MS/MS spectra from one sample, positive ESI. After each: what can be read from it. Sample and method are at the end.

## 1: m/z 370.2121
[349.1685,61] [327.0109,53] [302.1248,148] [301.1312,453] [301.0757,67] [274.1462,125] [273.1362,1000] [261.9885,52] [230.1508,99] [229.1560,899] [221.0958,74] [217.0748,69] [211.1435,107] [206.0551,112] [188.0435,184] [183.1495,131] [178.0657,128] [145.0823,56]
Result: Candidate ion formulas, none certain: C21H28N3O3+ (score 0.21, explains 68%). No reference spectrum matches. It comes off at 4.6 min.

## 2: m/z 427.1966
[427.1963,111] [precursor] [316.7604,125] [308.1667,125] [C20H22NO2+] [308.1288,286] [C19H18NO3+] [281.1539,173] [280.1479,1000] [278.0074,113] [252.1350,125] [245.0809,238] [C14H13O4+] [244.1260,156] [C10H18N3O4+] [213.1576,115] [C11H21N2O2+] [213.0677,178] [207.1012,144] [C12H15O3+] [205.1024,149] [C16H13+] [172.0972,113] [C8H14NO3+] [165.0451,156] [120.0754,142] [C3H10N3O2+] [112.0824,214]
Result: Likely formula C22H26N4O5 ([M+H]+, ion C22H27N4O5+). A better scan would help confirm this. It comes off at 4.7 min.
Structure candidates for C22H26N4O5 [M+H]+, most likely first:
  CC(C)CC(NC(=O)c1cc2c(cn1)[nH]c1ccccc12)C(=O)NC(C(=O)O)C(C)O (5%)
  CCC(C)C(NC(=O)c1cc2c(cn1)[nH]c1ccccc12)C(=O)NC(C(=O)O)C(C)O (5%)
  not listed (90%)

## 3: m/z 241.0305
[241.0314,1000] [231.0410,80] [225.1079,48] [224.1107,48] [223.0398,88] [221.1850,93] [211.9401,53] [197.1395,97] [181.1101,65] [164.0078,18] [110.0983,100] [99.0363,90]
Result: Tentative composition C12H10NaO2S+. This ion alone may not settle the call. It comes off at 4.5 min.

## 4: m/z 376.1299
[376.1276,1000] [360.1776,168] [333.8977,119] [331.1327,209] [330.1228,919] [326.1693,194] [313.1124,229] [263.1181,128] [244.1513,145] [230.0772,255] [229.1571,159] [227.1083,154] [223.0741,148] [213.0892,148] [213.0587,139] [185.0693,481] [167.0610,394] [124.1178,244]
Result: Losses from the precursor: CH2O2 to 330.1228. Candidate ion formulas, none certain: C18H22N3O4S+ (score 0.52, explains 78%). The first would be C18H21N3O4S as [M+H]+. If C18H22N3O4S+: peaks explained: 330.1228 C17H20N3O2S+, 229.1571 C16H21O+, 213.0587 C10H13O3S+, 185.0693 C11H9N2O+, 167.0610 C11H7N2+. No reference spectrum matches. It comes off at 4.5 min.

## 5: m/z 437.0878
[435.1633,55] [422.1910,57] [347.1827,51] [308.1382,303] [290.1840,82] [280.1460,277] [280.1163,63] [260.1521,68] [243.0388,56] [242.0295,99] [241.0318,628] [C14H9O2S+] [221.0452,69] [C12H13S2+] [220.0499,93] [219.0461,1000] [183.1503,53] [167.0607,128] [140.9985,122] [C6H5O2S+] [130.0465,52]
Result: Tentatively Diphenylsulfone, O=S(=O)(c1ccccc1)c1ccccc1 or a related isomer (C12H10O2S, [2M+H]+). This ion alone may not settle the call. It comes off at 4.4 min.

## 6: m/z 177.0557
[177.0565,214] [precursor] [172.9392,38] [167.0346,43] [164.0875,32] [160.0771,52] [150.0256,205] [149.0512,27] [149.0240,1000] [C8H5O3+ loss of C2H4] [148.9309,28] [139.0262,42] [131.0897,58] [107.0483,82] [C7H7O+ loss of C3H2O2]
Result: Composition C10H9O3+; not identified further. A better scan would help confirm this. It comes off at 4.7 min.
Structure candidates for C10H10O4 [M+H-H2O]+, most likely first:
  Monoethyl phthalate, CCOC(=O)c1ccccc1C(=O)O (32%)
  not listed (68%)

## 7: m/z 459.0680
[374.2154,114] [366.1767,105] [358.1173,112] [340.1096,110] [328.9969,112] [C16H9O4S2+] [328.1094,116] [315.1588,141] [301.1501,101] [259.1187,97] [251.1165,97] [243.0331,125] [242.0367,169] [241.0297,1000] [237.1500,160] [219.0562,112] [191.0890,132] [C12H15S+] [185.1667,105] [116.0684,156]
Result: [2M+Na]+ of C12H10O2S; best candidate, uncertain: Diphenylsulfone, O=S(=O)(c1ccccc1)c1ccccc1. This ion alone may not settle the call. It comes off at 4.5 min.

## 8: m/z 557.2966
[528.2740,133] [C28H38N3O7+ loss of CH3N] [516.2419,123] [409.2161,153] [361.1941,266] [360.1871,1000] [359.1362,148] [C17H19N4O5+] [298.1022,133] [C12H16N3O6+] [296.1662,180] [295.1638,674] [264.1453,170] [C11H22NO6+] [263.1418,261] [250.0474,120] [229.1587,273] [C16H21O+] [183.1427,145] [173.1310,160] [C13H17+] [167.1213,168] [167.0583,118] [126.0436,148]
Result: Likely formula C29H40N4O7 ([M+H]+, ion C29H41N4O7+). A better scan would help confirm this. It comes off at 4.6 min.

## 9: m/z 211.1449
[211.1454,1000] [precursor] [195.1147,50] [C10H15N2O2+ loss of CH4] [193.1532,23] [192.0649,31] [184.1575,55] [183.1496,118] [C10H19N2O+ loss of CO] [169.0983,36] [C8H13N2O2+ loss of C3H6] [169.0723,37] [164.9319,58] [114.0553,40] [C5H8NO2+ loss of C6H11N] [98.0636,101] [86.0959,57] [C5H12N+] [83.0737,42]
Result: Likely formula C11H18N2O2 ([M+H]+, ion C11H19N2O2+). Likely class: Carboxylic acids and derivatives. A better scan would help confirm this. It comes off at 4.7 min.
Structure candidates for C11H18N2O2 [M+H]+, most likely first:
  Cyclo(proline-leucine), CC(C)CC1NC(=O)C2CCCN2C1=O (28%)
  CCCCC1NC(=O)C2CCCN2C1=O (4%)
  not listed (68%)

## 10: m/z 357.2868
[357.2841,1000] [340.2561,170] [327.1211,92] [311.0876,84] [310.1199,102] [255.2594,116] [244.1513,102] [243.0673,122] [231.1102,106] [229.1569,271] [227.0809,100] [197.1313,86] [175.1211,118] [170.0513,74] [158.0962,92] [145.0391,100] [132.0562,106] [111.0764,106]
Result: Tentative composition C18H37N4O3+. A better scan would help confirm this. It comes off at 4.6 min.

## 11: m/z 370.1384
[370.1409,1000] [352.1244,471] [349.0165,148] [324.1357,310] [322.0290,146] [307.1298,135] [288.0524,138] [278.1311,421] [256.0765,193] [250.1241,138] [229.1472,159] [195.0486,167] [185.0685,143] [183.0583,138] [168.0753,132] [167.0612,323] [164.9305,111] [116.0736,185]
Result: Losses from the precursor: CH2O2 to 324.1357, C8H13NO5 to 167.0612. No formula scored well. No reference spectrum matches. It comes off at 4.6 min.

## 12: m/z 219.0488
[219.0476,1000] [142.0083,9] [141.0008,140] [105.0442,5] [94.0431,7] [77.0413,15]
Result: Losses from the precursor: C6H6 to 141.0008. Candidate ion formulas, none certain: C12H11O2S+ (score 0.14, explains 90%). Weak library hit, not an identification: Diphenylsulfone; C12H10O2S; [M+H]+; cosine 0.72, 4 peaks. It comes off at 4.4 min.

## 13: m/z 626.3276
[626.3356,695] [precursor] [623.0323,468] [511.2761,613] [474.2717,266] [399.1769,302] [398.1946,404] [383.2150,309] [353.2027,273] [328.2168,245] [326.2096,961] [310.1213,262] [302.1187,369] [279.2094,241] [273.1315,1000] [230.1223,277] [229.1577,426] [C16H21O+] [211.1461,986] [183.1487,316] [C10H19N2O+]
Result: Likely formula C31H43N7O7 ([M+H]+, ion C31H44N7O7+). Likely class: Carboxylic acids and derivatives. A better scan would help confirm this. It comes off at 4.4 min.

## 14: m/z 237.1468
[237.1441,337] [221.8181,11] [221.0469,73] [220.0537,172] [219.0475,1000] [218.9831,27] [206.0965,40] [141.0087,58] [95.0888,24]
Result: Tentative composition C12H22NaO3+. This ion alone may not settle the call. Some main peaks are unassigned, so the spectrum may be mixed. It comes off at 4.4 min.

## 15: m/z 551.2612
[334.2126,56] [326.2043,129] [310.1382,76] [C14H20N3O5+] [309.1497,130] [309.1087,104] [308.1408,1000] [308.0836,87] [281.1566,116] [280.1447,844] [C17H18N3O+] [245.1287,111] [C14H17N2O2+] [244.1290,331] [C10H18N3O4+] [235.1472,54] [C18H19+] [230.1146,111] [227.1109,64] [200.1402,52] [C9H18N3O2+] [195.0584,69] [185.0776,60] [167.0623,125]
Result: Likely formula C28H34N6O6 ([M+H]+, ion C28H35N6O6+). Likely class: Carboxylic acids and derivatives. A better scan would help confirm this. It comes off at 4.5 min.

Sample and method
Organism: Staphylococcus epidermidis
MS platform: maXis
Study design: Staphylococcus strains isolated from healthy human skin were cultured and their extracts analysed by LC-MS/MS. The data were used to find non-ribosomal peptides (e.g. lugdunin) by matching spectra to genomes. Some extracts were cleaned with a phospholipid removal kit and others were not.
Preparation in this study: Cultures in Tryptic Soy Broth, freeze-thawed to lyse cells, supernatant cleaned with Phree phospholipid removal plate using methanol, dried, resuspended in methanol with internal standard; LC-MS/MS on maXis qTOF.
Sample metadata: medium: Tryptic Soy Broth; extract: methanol; material: bacterial culture supernatant extract; setting: healthy human skin isolate
Data set: Staphylococcus healthy skin isolates
